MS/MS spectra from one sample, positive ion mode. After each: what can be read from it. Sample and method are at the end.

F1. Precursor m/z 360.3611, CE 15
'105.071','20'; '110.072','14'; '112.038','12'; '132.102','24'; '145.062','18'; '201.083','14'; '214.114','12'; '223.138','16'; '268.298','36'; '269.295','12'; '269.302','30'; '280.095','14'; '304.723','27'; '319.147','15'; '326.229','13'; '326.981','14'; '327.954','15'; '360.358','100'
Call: By mass alone: 132.102 C6H14NO2+. Retention 815 s.

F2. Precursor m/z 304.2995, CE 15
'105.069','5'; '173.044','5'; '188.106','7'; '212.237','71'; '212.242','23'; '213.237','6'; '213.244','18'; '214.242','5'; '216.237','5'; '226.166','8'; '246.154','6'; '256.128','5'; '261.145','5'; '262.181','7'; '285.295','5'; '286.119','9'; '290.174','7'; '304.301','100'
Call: [M]+ of C21H38N; a weak lead is Benzododecinium, CCCCCCCCCCCC[N+](C)(C)Cc1ccccc1 or something close to it. Likely class: Benzene and substituted derivatives. Estimated probability 0.56. Retention 821 s.
Ranked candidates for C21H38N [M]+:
  Benzododecinium, CCCCCCCCCCCC[N+](C)(C)Cc1ccccc1 56%
  not listed 44%

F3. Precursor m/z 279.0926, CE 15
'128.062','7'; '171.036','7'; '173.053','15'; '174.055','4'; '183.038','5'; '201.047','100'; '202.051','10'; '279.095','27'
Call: Best ion formula, uncertain: C18H16OP+. The call may need more than this one scan. Estimated probability 0.57. Retention 824 s.
Ranked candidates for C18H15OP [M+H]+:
  Triphenylphosphine oxide, O=P(c1ccccc1)(c1ccccc1)c1ccccc1 40%
  not listed 60%

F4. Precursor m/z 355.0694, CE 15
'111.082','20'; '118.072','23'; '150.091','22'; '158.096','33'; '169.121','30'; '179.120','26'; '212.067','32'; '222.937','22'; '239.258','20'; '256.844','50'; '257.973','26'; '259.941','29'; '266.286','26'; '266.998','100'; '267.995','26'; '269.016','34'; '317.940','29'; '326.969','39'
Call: By mass alone: 158.096 C11H12N+. Retention 827 s.

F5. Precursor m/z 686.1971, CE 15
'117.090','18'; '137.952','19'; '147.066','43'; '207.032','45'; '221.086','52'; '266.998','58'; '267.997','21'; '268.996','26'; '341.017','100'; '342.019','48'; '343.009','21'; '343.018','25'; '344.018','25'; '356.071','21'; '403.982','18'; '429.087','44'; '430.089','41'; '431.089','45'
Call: By mass alone: 147.066 C7H7N4+. Retention 830 s.

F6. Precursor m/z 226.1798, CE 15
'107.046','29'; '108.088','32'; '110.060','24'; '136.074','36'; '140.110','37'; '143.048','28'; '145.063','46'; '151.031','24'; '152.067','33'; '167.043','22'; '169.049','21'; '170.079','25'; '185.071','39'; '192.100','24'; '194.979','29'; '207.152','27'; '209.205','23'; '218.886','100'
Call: Best ion formula, uncertain: C13H24NO2+. Much of the strong signal is not assigned to this ion. Retention 834 s.

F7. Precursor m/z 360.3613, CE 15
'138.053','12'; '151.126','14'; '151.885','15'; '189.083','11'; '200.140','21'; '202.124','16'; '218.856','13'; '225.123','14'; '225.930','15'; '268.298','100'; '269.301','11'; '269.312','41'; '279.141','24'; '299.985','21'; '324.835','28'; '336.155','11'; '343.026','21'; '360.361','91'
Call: Best ion formula, uncertain: C25H46N+. Much of the strong signal is not assigned to this ion. Retention 834 s.

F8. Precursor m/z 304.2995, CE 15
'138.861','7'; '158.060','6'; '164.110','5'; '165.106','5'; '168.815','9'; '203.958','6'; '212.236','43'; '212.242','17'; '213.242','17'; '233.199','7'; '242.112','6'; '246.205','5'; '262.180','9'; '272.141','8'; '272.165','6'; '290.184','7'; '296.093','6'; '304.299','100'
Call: Best ion formula, uncertain: C21H38N+. Retention 836 s.

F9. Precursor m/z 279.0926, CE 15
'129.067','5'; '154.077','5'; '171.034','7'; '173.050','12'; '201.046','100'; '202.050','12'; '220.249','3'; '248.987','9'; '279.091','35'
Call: Best ion formula, uncertain: C18H16OP+. The call may need more than this one scan. Estimated probability 0.66. Retention 841 s.
Ranked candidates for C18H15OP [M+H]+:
  Triphenylphosphine oxide, O=P(c1ccccc1)(c1ccccc1)c1ccccc1 47%
  not listed 53%

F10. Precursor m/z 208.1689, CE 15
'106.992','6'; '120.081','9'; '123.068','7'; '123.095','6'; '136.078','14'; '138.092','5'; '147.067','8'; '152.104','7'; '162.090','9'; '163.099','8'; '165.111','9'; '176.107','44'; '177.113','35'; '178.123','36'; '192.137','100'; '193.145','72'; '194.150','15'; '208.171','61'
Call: By mass alone: 120.081 C8H10N+. Retention 842 s.

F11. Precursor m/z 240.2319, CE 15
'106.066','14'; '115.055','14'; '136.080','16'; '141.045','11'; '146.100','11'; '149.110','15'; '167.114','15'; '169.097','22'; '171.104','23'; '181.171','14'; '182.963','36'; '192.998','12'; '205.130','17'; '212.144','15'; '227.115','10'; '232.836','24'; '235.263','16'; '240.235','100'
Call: Unknown. Retention 842 s.

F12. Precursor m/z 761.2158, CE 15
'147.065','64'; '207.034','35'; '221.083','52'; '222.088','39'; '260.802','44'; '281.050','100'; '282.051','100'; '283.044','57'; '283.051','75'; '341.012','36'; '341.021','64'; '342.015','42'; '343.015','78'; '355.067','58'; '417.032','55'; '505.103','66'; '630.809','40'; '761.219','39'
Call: By mass alone: 147.065 C6H11O4+. The spectrum may be mixed. Retention 850 s.

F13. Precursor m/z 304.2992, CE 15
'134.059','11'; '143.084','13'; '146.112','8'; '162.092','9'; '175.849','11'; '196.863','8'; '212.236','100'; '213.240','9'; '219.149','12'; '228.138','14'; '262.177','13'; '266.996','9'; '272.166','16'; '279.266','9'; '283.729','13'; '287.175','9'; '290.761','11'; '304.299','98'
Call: [M]+ of C21H38N; a weak lead is Benzododecinium, CCCCCCCCCCCC[N+](C)(C)Cc1ccccc1 or something close to it. Retention 853 s.

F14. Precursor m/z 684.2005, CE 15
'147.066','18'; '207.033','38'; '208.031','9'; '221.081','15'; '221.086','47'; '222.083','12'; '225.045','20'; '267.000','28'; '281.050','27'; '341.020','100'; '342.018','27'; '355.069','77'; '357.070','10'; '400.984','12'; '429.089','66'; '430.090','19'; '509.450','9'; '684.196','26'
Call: By mass alone: 147.066 C7H7N4+. Retention 855 s.

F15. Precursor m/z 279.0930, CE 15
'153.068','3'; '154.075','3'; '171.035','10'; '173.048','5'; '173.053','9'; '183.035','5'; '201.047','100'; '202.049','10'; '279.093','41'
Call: Ion C18H16OP+, likely [M+H]+ of C18H15OP; structure open. The call may need more than this one scan. Estimated probability 0.71. Retention 858 s.

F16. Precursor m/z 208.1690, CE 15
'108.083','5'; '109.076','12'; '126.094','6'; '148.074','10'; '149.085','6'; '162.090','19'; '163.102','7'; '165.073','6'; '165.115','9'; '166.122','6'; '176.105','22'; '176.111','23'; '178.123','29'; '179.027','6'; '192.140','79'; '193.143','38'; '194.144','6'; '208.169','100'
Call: Best ion formula, uncertain: C13H22NO+. This scan alone may not settle the call. Retention 859 s.

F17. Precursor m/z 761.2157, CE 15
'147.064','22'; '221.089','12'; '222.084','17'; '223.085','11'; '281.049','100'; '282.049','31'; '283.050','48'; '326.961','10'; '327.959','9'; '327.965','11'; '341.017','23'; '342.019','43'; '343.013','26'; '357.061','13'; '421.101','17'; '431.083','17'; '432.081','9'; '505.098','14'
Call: Reads as siloxane background ion. This scan alone may not settle the call. Estimated probability 0.93. The spectrum may be mixed. Retention 867 s.

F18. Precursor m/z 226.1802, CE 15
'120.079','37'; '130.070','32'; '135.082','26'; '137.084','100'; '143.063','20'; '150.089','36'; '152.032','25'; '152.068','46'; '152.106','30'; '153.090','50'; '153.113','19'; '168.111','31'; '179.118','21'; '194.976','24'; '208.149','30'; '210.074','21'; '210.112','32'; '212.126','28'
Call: Best ion formula, uncertain: C13H24NO2+. Much of the strong signal is not assigned to this ion. Retention 867 s.

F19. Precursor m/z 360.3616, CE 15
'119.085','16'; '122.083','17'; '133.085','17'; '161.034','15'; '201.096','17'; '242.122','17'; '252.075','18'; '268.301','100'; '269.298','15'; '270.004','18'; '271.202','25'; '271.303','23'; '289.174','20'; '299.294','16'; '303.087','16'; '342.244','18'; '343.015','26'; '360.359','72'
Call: Best ion formula, uncertain: C25H46N+. Much of the strong signal is not assigned to this ion. Retention 868 s.

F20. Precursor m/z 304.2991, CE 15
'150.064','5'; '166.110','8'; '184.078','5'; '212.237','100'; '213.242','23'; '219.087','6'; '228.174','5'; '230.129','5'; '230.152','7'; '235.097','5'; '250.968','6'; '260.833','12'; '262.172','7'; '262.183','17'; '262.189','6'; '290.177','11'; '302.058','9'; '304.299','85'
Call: [M]+ of C21H38N; a weak lead is Benzododecinium, CCCCCCCCCCCC[N+](C)(C)Cc1ccccc1 or something close to it. Likely class: Benzene and substituted derivatives. Estimated probability 0.56. Retention 870 s.
Ranked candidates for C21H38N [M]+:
  Benzododecinium, CCCCCCCCCCCC[N+](C)(C)Cc1ccccc1 56%
  not listed 44%

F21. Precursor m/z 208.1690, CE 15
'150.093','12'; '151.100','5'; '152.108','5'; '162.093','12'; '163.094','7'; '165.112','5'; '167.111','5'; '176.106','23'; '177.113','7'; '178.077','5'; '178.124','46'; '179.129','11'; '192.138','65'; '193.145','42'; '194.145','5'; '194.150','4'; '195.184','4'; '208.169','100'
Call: Best ion formula, uncertain: C13H22NO+. This scan alone may not settle the call. Retention 874 s.

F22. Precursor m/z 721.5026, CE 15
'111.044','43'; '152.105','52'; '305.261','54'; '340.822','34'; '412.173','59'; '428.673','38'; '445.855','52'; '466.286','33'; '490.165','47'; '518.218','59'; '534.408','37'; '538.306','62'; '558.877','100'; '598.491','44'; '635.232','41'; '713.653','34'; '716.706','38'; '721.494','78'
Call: By mass alone: 111.044 C6H7O2+. Retention 877 s.

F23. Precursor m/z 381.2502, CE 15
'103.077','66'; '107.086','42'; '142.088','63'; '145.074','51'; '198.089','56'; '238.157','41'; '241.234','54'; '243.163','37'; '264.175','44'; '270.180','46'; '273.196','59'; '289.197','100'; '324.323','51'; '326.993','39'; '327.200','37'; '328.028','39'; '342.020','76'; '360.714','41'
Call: By mass alone: 107.086 C8H11+. Retention 880 s.

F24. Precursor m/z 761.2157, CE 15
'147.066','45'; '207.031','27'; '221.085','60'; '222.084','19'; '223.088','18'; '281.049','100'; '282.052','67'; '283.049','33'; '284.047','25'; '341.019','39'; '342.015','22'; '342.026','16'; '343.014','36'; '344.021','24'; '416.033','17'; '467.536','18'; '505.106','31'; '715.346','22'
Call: Reads as siloxane background ion. This scan alone may not settle the call. Estimated probability 0.93. The spectrum may be mixed. Retention 882 s.

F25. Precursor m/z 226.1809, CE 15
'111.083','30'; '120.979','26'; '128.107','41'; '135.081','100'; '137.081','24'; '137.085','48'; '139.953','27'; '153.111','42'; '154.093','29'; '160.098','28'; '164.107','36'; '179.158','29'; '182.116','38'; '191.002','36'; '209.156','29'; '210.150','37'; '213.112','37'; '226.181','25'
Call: Best ion formula, uncertain: C13H24NO2+. This scan alone may not settle the call. Much of the strong signal is not assigned to this ion. Retention 883 s.

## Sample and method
Instrument: Waters SYNAPT G2-S
